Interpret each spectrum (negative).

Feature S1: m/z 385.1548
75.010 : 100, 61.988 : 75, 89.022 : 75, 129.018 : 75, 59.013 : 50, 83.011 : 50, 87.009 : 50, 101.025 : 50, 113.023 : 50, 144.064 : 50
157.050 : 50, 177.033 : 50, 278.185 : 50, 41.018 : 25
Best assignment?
By mass alone: 87.009 C3H3O3-, 75.010 C2H3O3-, 59.013 C2H3O2-. No formula scored well. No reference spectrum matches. Retention time: 5.4 min.

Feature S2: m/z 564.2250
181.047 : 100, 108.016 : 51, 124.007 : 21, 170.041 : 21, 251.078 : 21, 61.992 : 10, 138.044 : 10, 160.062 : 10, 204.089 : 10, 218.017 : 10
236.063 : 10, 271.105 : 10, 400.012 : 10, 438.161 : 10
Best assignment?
Candidate ion formulas, none certain: C28H36ClFN3O6- (92% of fragment height). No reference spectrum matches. Retention time: 5.4 min.

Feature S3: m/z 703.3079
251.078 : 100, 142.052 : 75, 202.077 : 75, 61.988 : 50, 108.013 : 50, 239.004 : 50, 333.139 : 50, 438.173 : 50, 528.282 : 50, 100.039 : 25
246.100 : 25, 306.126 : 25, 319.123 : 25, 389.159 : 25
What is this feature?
No formula scored well. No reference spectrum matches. Retention time: 5.4 min.

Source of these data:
Species: Haliotis discus hannai
Mass spectrometer: ABI Sciex 5600 TripleTOF
Preparation in this study: Hepatopancreas of three pooled abalones ground in liquid nitrogen, extracted with methanol:acetonitrile:water 2:2:1, dried and reconstituted; HILIC UHPLC (BEH Amide) on TripleTOF 6600, positive and negative mode.
Run details: acclimation: 30 °C for 62 days; material: hepatopancreas; treatment: 31 °C acute heat for 3 hours; method: negative ion mode, HILIC; chromatography: HILIC; Acquity UPLC BEH Amide (100 x 2.1mm, 1.7µm)
Project: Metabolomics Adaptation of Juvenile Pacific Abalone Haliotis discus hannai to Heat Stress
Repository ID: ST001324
